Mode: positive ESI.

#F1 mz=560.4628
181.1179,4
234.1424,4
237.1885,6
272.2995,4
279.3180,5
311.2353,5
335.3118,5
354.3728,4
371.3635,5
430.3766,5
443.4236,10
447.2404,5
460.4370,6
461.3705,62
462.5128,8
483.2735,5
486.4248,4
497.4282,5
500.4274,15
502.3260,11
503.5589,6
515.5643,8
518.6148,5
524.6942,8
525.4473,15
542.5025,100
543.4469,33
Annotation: Best ion formula, uncertain: C35H62NO4+. A better scan would help confirm this. Some main peaks are unassigned, so the spectrum may be mixed. Retention time: 76.4 min.

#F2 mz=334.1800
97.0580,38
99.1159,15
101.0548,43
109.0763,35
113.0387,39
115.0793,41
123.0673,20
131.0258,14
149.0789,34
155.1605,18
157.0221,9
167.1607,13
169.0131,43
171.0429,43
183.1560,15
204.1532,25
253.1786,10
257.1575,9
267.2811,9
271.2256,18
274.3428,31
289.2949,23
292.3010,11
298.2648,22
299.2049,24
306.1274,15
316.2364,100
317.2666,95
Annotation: Fragments with one fitting formula: 113.0387 C9H5+, 99.1159 C7H15+. Retention time: 77.7 min.

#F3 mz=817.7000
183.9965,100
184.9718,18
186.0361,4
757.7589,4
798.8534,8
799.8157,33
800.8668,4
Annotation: Best ion formula, uncertain: C47H96N2O6P+. What was isolated is the M+2 isotope of that ion. Retention time: 78.1 min.

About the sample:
Organism or sample type: Mus musculus
Acquired on: LTQ Orbitrap Velos
Material: lung
Method: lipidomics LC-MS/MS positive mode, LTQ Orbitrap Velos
Time: 7 days
Study: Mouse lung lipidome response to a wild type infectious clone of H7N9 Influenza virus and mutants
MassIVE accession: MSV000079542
